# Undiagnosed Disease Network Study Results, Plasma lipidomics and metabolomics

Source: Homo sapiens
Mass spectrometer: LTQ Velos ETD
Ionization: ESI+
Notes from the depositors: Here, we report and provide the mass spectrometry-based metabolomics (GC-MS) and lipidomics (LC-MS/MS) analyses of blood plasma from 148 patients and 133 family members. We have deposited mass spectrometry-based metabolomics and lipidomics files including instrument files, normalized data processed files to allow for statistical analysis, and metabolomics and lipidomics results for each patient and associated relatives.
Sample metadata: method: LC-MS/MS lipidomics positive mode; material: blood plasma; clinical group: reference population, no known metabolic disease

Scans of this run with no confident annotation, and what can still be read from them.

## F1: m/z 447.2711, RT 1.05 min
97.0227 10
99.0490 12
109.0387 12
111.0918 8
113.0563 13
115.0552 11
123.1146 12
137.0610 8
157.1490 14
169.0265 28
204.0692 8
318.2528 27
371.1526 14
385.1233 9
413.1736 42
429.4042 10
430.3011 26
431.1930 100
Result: Small ions: 111.0918 C6H11N2+.

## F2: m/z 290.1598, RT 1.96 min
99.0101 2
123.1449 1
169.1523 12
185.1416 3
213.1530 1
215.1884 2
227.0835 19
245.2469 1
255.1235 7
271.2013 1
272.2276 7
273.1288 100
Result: Ion formula C13H24NO6+; adduct and structure open. A better scan would help confirm this. Much of the strong signal is not assigned to this ion.

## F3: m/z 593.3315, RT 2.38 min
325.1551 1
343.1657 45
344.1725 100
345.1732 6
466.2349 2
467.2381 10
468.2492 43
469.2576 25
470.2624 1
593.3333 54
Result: Likely formula C33H44N4O6 ([M+H]+, ion C33H45N4O6+). Class: Tetrapyrroles and derivatives. (p = 0.74).
Fragment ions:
m/z 593.3333 C33H45N4O6+ precursor
m/z 468.2492 C26H34N3O5+
m/z 344.1725 C19H24N2O4+•
m/z 343.1657 C19H23N2O4+
Possible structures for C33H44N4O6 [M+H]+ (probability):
19% CCC1=C(C)C(Cc2[nH]c(C=C3N=C(CC4NC(=O)C(C)C4CC)C(C)=C3CCC(=O)O)c(CCC(=O)O)c2C)NC1=O (in silico)
81% other

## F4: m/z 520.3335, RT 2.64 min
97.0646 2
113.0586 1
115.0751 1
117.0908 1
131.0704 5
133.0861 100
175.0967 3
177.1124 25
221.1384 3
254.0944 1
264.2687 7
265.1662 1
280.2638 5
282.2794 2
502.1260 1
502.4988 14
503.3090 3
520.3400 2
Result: Likely undecaethylene glycol, OCCOCCOCCOCCOCCOCCOCCOCCOCCOCCOCCO (C22H46O12, [M+NH4]+). Class: Organooxygen compounds. (p = 0.85).
Fragment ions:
m/z 280.2638 C18H34NO+
m/z 264.2687 C18H34N+
m/z 177.1124 C8H17O4+ (*CCOCCOCCOCCO)
m/z 133.0861 C6H13O3+ (*CCOCCOCCO)
m/z 131.0704 C6H11O3+
Possible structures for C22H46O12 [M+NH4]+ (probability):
85% undecaethylene glycol, OCCOCCOCCOCCOCCOCCOCCOCCOCCOCCOCCO
15% other

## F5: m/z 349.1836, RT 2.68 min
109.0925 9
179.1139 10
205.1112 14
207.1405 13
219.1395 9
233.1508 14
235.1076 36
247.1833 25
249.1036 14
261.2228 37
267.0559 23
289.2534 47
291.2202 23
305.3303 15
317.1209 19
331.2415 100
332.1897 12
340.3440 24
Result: Ion formula probably C14H30NaO8+. This ion alone may not settle the call. Much of the strong signal is not assigned to this ion.

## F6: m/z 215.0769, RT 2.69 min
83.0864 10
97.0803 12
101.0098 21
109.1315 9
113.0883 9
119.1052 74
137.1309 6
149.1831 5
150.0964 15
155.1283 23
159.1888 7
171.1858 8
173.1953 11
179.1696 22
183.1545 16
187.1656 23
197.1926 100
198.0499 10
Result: Neutral losses: NH3 to 198.0499.

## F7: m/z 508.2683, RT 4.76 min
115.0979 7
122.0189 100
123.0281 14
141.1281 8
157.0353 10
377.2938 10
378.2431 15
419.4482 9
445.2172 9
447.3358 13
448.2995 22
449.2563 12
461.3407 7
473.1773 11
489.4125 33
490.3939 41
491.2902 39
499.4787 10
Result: Small ions: 141.1281 C9H17O+, 115.0979 C4H11N4+.

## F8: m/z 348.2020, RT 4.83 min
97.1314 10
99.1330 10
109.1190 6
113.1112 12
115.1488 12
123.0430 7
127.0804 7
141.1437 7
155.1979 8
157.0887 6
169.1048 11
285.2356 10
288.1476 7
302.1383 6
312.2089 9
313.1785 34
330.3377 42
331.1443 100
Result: Ion formula probably C16H30NO7+. A better scan would help confirm this. Much of the strong signal is not assigned to this ion.

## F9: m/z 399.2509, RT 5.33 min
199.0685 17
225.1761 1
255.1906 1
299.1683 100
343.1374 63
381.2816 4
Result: Ion formula probably C21H31N6O2+. A better scan would help confirm this. Much of the strong signal is not assigned to this ion.

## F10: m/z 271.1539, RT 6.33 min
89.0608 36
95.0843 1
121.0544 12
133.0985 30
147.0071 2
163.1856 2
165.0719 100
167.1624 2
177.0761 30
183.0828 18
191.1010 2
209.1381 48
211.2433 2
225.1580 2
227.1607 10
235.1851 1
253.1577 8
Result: Ion formula C14H23O5+; adduct and structure open. A better scan would help confirm this. Much of the strong signal is not assigned to this ion.

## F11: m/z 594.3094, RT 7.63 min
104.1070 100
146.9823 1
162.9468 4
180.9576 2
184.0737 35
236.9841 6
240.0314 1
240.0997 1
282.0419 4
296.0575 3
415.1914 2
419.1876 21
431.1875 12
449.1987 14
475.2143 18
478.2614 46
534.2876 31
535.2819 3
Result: Neutral losses: C2H4O2 to 534.2876. Small ions: 104.1070 C5H14NO+.

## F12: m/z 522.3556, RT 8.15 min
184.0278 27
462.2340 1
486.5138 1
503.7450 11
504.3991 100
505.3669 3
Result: Ion formula C26H53NO7P+; adduct and structure open. A better scan would help confirm this. Much of the strong signal is not assigned to this ion.

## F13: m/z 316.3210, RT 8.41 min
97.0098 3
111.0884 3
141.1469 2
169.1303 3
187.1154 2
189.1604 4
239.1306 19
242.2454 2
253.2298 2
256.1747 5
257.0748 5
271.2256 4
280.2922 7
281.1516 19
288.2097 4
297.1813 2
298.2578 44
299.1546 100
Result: Ion formula probably C19H42NO2+.

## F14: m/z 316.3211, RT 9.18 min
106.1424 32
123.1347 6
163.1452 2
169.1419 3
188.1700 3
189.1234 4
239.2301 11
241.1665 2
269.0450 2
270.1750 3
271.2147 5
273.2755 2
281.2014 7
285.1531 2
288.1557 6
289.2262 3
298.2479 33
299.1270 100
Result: Ion formula probably C19H42NO2+.

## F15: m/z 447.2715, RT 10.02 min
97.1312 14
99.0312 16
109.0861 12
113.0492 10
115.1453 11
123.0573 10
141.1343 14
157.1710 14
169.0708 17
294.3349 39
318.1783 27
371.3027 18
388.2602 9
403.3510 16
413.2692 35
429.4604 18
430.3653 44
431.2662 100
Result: No confident match or formula.

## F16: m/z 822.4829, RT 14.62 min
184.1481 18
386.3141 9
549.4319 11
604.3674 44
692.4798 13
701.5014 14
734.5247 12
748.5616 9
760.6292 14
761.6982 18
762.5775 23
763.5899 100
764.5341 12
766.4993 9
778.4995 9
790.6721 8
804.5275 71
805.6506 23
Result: Ion formula probably C48H69KN3O6+. This ion alone may not settle the call. Much of the strong signal is not assigned to this ion.

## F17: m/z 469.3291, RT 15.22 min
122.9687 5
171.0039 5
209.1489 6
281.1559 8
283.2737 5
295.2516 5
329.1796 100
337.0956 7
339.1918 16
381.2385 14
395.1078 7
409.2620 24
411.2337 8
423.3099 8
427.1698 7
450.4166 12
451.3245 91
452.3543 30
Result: Ion formula probably C28H46NaO4+. This ion alone may not settle the call.

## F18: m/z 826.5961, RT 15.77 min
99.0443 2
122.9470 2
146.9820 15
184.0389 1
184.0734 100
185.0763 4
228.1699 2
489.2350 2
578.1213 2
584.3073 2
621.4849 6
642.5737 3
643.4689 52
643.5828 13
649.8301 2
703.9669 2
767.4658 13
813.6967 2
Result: Likely the lipid PC 38:4;O (C46H84NO9P, [M+H]+). (p = 0.75).
Fragment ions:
m/z 643.4689 C36H68O7P+
m/z 621.4849 C34H70O7P+
m/z 184.0734 C5H15NO4P+

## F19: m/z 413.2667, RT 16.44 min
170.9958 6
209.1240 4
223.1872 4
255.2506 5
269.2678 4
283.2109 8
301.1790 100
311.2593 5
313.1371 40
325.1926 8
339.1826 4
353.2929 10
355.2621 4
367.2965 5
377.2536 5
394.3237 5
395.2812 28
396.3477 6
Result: Ion formula probably C24H38NaO4+. Class: Phenol esters. (p = 0.66).
Fragment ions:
m/z 311.2593 C19H35O3+
m/z 301.1790 C19H25O3+

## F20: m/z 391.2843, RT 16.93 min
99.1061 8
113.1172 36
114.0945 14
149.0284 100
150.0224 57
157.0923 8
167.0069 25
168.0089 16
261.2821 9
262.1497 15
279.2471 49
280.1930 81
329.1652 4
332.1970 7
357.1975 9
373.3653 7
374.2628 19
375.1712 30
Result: Ion formula probably C24H39O4+. Much of the strong signal is not assigned to this ion.

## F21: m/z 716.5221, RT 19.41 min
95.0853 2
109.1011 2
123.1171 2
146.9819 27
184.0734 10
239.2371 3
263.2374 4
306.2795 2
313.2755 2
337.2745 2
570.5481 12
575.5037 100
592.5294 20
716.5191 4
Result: Ion formula probably C39H75NO8P+. Class: Glycerophospholipids. A better scan would help confirm this. (p = 0.89).
Fragment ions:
m/z 716.5191 C39H75NO8P+ precursor
m/z 592.5294 C37H70NO4+
m/z 575.5037 C37H67O4+
m/z 570.5481 C35H72NO4+
m/z 263.2374 C18H31O+
m/z 184.0734 C5H15NO4P+

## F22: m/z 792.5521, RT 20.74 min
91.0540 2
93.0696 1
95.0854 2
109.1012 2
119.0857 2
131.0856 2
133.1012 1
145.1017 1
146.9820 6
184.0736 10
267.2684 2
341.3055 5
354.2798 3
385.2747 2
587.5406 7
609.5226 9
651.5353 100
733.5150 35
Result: Ion formula probably C45H79NO8P+. Class: Glycerophospholipids. (p = 0.88).
Fragment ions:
m/z 733.5150 C43H74O7P+ (loss of C2H5NO)
m/z 651.5353 C43H71O4+
m/z 587.5406 C39H71O3+
m/z 341.3055 C21H41O3+
m/z 184.0736 C5H15NO4P+

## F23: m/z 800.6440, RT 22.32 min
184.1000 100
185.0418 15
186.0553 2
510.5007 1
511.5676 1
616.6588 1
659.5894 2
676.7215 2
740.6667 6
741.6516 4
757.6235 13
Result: Ion formula probably C46H89NO7P+. What was isolated is the M+2 isotope of that ion.

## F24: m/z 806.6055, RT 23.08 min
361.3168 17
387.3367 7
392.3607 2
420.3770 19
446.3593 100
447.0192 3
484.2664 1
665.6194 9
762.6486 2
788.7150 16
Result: Ion formula probably C47H85NO7P+.

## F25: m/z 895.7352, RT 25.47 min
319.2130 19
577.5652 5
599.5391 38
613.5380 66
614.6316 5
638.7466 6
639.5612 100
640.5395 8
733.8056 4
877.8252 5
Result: Ion formula C55H100NaO7+; adduct and structure open. A better scan would help confirm this.
